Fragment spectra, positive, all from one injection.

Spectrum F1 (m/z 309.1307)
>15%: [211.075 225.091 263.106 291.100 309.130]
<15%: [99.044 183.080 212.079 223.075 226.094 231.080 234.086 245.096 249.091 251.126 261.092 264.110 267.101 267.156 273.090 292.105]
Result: Tentative composition C14H22NaO6+. This scan alone may not settle the call. Elutes at 3.0 min.

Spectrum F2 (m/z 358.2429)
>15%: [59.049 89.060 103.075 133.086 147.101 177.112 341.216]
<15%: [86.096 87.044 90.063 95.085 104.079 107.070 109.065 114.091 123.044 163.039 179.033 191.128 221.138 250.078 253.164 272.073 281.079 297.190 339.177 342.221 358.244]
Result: Likely COCCOCCOCCOCCOCCOCCOCCO (C15H32O8, [M+NH4]+). Class: Organooxygen compounds. Elutes at 2.9 min.
Peaks:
  358.244 C15H36NO8+ precursor
  341.216 C15H33O8+
  177.112 C8H17O4+
  147.101 C7H15O3+ (*CCOCCOCCOC)
  133.086 C6H13O3+
  123.044 C7H7O2+
  103.075 C5H11O2+ (*CCOCCOC)
  89.060 C4H9O2+
  87.044 C4H7O2+
  59.049 C3H7O+
Structure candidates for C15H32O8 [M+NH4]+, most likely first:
  74% COCCOCCOCCOCCOCCOCCOCCO
  26% other

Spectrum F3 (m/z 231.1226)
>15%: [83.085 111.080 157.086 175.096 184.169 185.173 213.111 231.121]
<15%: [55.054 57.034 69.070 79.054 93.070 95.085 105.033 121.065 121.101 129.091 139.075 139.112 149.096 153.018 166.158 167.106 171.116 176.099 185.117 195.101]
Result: Likely formula C11H18O5 ([M+H]+, ion C11H19O5+). Elutes at 2.9 min.
Peaks:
  231.121 C11H19O5+ precursor
  213.111 C11H17O4+
  195.101 C11H15O3+
  185.117 C10H17O3+
  175.096 C8H15O4+
  167.106 C10H15O2+
  157.086 C8H13O3+
  149.096 C10H13O+
  139.112 C9H15O+
  139.075 C8H11O2+
  129.091 C7H13O2+
  121.101 C9H13+
  121.065 C8H9O+
  111.080 C7H11O+
  105.033 C7H5O+
  95.085 C7H11+
  93.070 C7H9+
  83.085 C6H11+
  79.054 C6H7+
  69.070 C5H9+
  57.034 C3H5O+
  55.054 C4H7+
Structure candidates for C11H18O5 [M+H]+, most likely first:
  23% 8-(oxiran-2-ylmethoxy)-8-oxooctanoic acid, O=C(O)CCCCCCC(=O)OCC1CO1
  77% other

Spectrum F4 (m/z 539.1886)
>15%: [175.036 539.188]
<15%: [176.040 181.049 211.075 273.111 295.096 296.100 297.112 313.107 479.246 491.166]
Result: Tentative composition C27H32NaO10+. This scan alone may not settle the call. Elutes at 2.9 min.
Peaks:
  539.188 C27H32NaO10+ precursor
  313.107 C18H17O5+
  297.112 C18H17O4+
  295.096 C18H15O4+
  273.111 C16H17O4+
  181.049 C9H9O4+
  175.036 C8H8NaO3+
Structure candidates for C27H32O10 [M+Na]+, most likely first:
  15% COc1cc(C(O)C(CO)Oc2ccc(C(O)C(CO)c3ccc(O)c(OC)c3)cc2OC)ccc1O
  85% other

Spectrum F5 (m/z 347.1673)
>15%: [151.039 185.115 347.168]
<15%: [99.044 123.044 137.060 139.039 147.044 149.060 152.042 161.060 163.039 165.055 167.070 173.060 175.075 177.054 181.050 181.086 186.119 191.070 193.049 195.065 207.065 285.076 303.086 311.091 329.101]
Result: Reads as calcium adduct ion (CaC14H31N2O3S+). Elutes at 2.9 min.

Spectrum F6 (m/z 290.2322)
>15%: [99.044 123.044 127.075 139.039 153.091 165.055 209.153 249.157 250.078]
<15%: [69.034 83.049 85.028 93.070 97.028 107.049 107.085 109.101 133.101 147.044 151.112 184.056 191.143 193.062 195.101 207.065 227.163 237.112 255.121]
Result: Tentative composition C15H32NO4+. This spectrum alone may not be enough to confirm it. Elutes at 2.8 min.
Peaks:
  209.153 C13H21O2+
  191.143 C13H19O+
  153.091 C9H13O2+
  151.112 C10H15O+
  133.101 C10H13+
  127.075 C7H11O2+
  123.044 C7H7O2+
  109.101 C8H13+
  107.085 C8H11+
  107.049 C7H7O+
  99.044 C5H7O2+
  97.028 C5H5O2+
  93.070 C7H9+
  85.028 C4H5O2+
  83.049 C5H7O+
  69.034 C4H5O+
Structure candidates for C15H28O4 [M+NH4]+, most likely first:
  30% 10-O-butyl 1-O-methyl decanedioate, CCCCOC(=O)CCCCCCCCC(=O)OC
  70% other

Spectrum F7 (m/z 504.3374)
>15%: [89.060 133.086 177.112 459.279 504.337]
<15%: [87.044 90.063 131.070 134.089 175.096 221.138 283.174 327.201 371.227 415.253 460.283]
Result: Tentatively CCOCCOCCOCCOCCOCCOCCOCCOCCOCCOCCO (C22H46O11, [M+NH4]+). Class: Organooxygen compounds. Elutes at 3.0 min.
Peaks:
  504.337 C22H50NO11+ precursor
  459.279 C20H43O11+
  221.138 C10H21O5+
  177.112 C8H17O4+
  133.086 C6H13O3+
  89.060 C4H9O2+
  87.044 C4H7O2+
Structure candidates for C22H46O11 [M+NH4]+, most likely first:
  64% CCOCCOCCOCCOCCOCCOCCOCCOCCOCCOCCO
  3% OCCOCCOCCOCCOCCCCOCCOCCOCCOCCOCCO
  33% other

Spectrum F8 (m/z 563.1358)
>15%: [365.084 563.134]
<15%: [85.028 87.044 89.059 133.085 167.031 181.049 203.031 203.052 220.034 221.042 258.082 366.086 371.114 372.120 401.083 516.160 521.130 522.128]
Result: [M+Na]+ of C24H28O14; a weak lead is COc1cc(C(=O)OCC2OC(Oc3c(OC)cc(C(=O)O)cc3OC)C(O)C(O)C2O)cc(OC)c1O or something close to it. Class: Tannins. Elutes at 3.1 min.
Peaks:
  563.134 C24H28NaO14+ precursor
  521.130 C24H25O13+
  365.084 C15H18NaO9+
  221.042 C9H10NaO5+
  203.052 C6H12NaO6+
  203.031 C9H8NaO4+
  181.049 C9H9O4+
  89.059 C4H9O2+
  87.044 C4H7O2+
Structure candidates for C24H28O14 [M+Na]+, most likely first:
  40% COc1cc(C(=O)OCC2OC(Oc3c(OC)cc(C(=O)O)cc3OC)C(O)C(O)C2O)cc(OC)c1O
  16% COc1cc(C(=O)OCC2OC(OC(=O)c3cc(OC)c(O)c(OC)c3)C(O)C(O)C2O)cc(OC)c1O
  44% other

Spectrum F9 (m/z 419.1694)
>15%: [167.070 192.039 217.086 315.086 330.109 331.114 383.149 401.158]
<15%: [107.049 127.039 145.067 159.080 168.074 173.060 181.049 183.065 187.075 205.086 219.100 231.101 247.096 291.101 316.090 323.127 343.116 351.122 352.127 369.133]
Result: Likely syringaresinol, COc1cc(C2OCC3C(c4cc(OC)c(O)c(OC)c4)OCC23)cc(OC)c1O or a close isomer (C22H26O8, [M+H]+). Elutes at 3.0 min.
Peaks:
  401.158 C22H25O7+
  383.149 C22H23O6+
  369.133 C21H21O6+
  351.122 C21H19O5+
  343.116 C19H19O6+
  330.109 C18H18O6+•
  323.127 C20H19O4+
  315.086 C17H15O6+
  291.101 C19H15O3+
  247.096 C14H15O4+
  231.101 C14H15O3+
  219.100 C13H15O3+
  217.086 C13H13O3+
  205.086 C12H13O3+
  187.075 C12H11O2+
  183.065 C9H11O4+
  181.049 C9H9O4+
  173.060 C11H9O2+
  167.070 C9H11O3+
  159.080 C11H11O+
  127.039 C6H7O3+
  107.049 C7H7O+
Structure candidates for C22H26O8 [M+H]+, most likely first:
  43% syringaresinol, COc1cc(C2OCC3C(c4cc(OC)c(O)c(OC)c4)OCC23)cc(OC)c1O
  57% other

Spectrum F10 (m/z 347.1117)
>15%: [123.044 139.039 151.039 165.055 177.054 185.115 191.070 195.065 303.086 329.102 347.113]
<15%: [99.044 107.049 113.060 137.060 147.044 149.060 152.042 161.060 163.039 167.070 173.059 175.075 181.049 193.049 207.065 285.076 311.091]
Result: Likely formula C18H18O7 ([M+H]+, ion C18H19O7+). Elutes at 2.9 min.
Peaks:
  347.113 C18H19O7+ precursor
  329.102 C18H17O6+
  311.091 C18H15O5+
  303.086 C16H15O6+
  285.076 C16H13O5+
  207.065 C11H11O4+
  195.065 C10H11O4+
  193.049 C10H9O4+
  191.070 C11H11O3+
  181.049 C9H9O4+
  177.054 C10H9O3+
  175.075 C11H11O2+
  173.059 C11H9O2+
  167.070 C9H11O3+
  165.055 C9H9O3+
  163.039 C9H7O3+
  161.060 C10H9O2+
  151.039 C8H7O3+
  149.060 C9H9O2+
  147.044 C9H7O2+
  139.039 C7H7O3+
  137.060 C8H9O2+
  123.044 C7H7O2+
  113.060 C6H9O2+
  107.049 C7H7O+
  99.044 C5H7O2+

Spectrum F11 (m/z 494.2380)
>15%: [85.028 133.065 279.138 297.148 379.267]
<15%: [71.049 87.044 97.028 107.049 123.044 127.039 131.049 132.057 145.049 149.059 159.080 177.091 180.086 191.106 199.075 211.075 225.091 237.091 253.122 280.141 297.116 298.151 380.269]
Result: Likely formula C25H32O9 ([M+NH4]+, ion C25H36NO9+). Elutes at 2.9 min.
Peaks:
  297.148 C19H21O3+
  253.122 C17H17O2+
  237.091 C16H13O2+
  225.091 C15H13O2+
  211.075 C14H11O2+
  199.075 C13H11O2+
  191.106 C12H15O2+
  180.086 C6H14NO5+
  177.091 C11H13O2+
  145.049 C6H9O4+
  133.065 C9H9O+
  131.049 C9H7O+
  127.039 C6H7O3+
  107.049 C7H7O+
  97.028 C5H5O2+
  85.028 C4H5O2+
Structure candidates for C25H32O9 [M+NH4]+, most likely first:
  10% OCC1OC(Oc2ccc3cc2Oc2ccc(cc2)CCC(O)CC(O)CC3)C(O)C(O)C1O (in silico)
  90% other

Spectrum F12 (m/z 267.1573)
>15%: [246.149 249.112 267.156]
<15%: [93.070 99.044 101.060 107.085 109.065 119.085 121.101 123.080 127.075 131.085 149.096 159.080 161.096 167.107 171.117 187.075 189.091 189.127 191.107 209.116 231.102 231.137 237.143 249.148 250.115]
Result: Losses from the precursor: H2O to 249.148, 2 H2O to 231.137. By mass alone: 167.107 C10H15O2+, 149.096 C10H13O+, 131.085 C10H11+, 127.075 C7H11O2+, 123.080 C8H11O+, 121.101 C9H13+, 119.085 C9H11+, 109.065 C7H9O+, 107.085 C8H11+, 101.060 C5H9O2+, 99.044 C5H7O2+, 93.070 C7H9+. Elutes at 3.1 min.

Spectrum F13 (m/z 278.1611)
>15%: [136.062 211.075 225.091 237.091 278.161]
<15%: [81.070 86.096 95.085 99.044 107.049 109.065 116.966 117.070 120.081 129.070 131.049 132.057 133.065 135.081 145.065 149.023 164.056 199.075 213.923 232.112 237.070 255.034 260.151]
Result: Losses from the precursor: H2O to 260.151. By mass alone: 164.056 C6H6N5O+, 136.062 C5H6N5+, 129.070 C10H9+, 120.081 C8H10N+, 117.070 C9H9+, 99.044 C5H7O2+, 95.085 C7H11+, 86.096 C5H12N+, 81.070 C6H9+. Commonly read as 136.062 (protonated adenine), 120.081 (phenylalanine immonium), 86.096 (leucine or isoleucine immonium), though other structures fit. Elutes at 2.9 min.

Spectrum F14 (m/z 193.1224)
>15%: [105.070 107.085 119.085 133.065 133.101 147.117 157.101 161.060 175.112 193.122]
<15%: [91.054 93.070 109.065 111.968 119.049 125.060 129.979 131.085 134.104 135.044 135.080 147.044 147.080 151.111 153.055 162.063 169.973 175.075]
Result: Ion formula C12H17O2+; adduct and structure open. Elutes at 2.9 min.
Peaks:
  193.122 C12H17O2+ precursor
  175.112 C12H15O+
  157.101 C12H13+
  151.111 C10H15O+
  147.117 C11H15+
  147.080 C10H11O+
  135.080 C9H11O+
  135.044 C8H7O2+
  133.101 C10H13+
  133.065 C9H9O+
  131.085 C10H11+
  125.060 C7H9O2+
  119.085 C9H11+
  119.049 C8H7O+
  109.065 C7H9O+
  107.085 C8H11+
  105.070 C8H9+
  93.070 C7H9+
  91.054 C7H7+
Structure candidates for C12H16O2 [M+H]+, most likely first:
  11% Senkyunolide A, CCCCC1OC(=O)C2=C1CCC=C2
  89% other

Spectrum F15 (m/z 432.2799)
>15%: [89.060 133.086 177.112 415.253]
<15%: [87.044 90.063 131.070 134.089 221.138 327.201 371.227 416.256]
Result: Likely Nonaethylene glycol, OCCOCCOCCOCCOCCOCCOCCOCCOCCO (C18H38O10, [M+NH4]+). Class: Organooxygen compounds. Elutes at 2.9 min.
Peaks:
  415.253 C18H39O10+
  221.138 C10H21O5+ (*CCOCCOCCOCCOCCO)
  177.112 C8H17O4+ (*CCOCCOCCOCCO)
  133.086 C6H13O3+ (*CCOCCOCCO)
  89.060 C4H9O2+ (*CCOCCO)
  87.044 C4H7O2+
Structure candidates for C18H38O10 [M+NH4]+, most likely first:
  88% Nonaethylene glycol, OCCOCCOCCOCCOCCOCCOCCOCCOCCO
  12% other

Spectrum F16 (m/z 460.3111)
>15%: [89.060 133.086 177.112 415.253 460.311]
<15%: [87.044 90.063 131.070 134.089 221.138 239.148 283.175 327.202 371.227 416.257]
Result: Tentatively PEG-10EO, CCOCCOCCOCCOCCOCCOCCOCCOCCOCCO (C20H42O10, [M+NH4]+). Class: Organooxygen compounds. Elutes at 2.8 min.
Peaks:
  460.311 C20H46NO10+ precursor
  415.253 C18H39O10+
  221.138 C10H21O5+
  177.112 C8H17O4+
  133.086 C6H13O3+
  89.060 C4H9O2+
  87.044 C4H7O2+
Structure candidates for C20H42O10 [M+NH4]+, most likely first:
  55% PEG-10EO, CCOCCOCCOCCOCCOCCOCCOCCOCCOCCO
  45% other

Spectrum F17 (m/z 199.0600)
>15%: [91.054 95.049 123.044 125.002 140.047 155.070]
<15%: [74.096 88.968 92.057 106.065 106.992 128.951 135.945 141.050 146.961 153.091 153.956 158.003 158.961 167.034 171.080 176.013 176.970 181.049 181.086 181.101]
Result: Likely formula C9H10O5 ([M+H]+, ion C9H11O5+). This scan alone may not settle the call. Elutes at 3.1 min.
Peaks:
  181.049 C9H9O4+
  155.070 C8H11O3+
  140.047 C7H8O3+•
  123.044 C7H7O2+
  95.049 C6H7O+
  91.054 C7H7+
Structure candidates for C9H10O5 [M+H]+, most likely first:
  9% Syringic acid, COc1cc(C(=O)O)cc(OC)c1O
  8% 3-Hydroxy-4,5-dimethoxybenzoic acid, COc1cc(C(=O)O)cc(O)c1OC
  83% other

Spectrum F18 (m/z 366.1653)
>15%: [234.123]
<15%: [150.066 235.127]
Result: Formula candidates: C17H24N3O6+, score 0.62. Top candidate: [M+H]+ of C17H23N3O6. Losses from the precursor: C5H8O4 to 234.123. Elutes at 2.9 min.

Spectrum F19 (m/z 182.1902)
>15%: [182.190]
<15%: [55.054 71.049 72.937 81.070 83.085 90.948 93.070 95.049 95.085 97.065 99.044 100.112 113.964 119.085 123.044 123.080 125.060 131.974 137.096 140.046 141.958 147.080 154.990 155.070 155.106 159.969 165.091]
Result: Tentative composition C12H24N+. Elutes at 3.1 min.

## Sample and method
Source given for the study: built environment
Instrument: Q Exactive
Extract: 50% ethanol
Setting: office building
Surface location: floor_addIfOfficeOrLab
Material: cloth surface swab
Method: C18 positive ESI Q Exactive Plus
Study: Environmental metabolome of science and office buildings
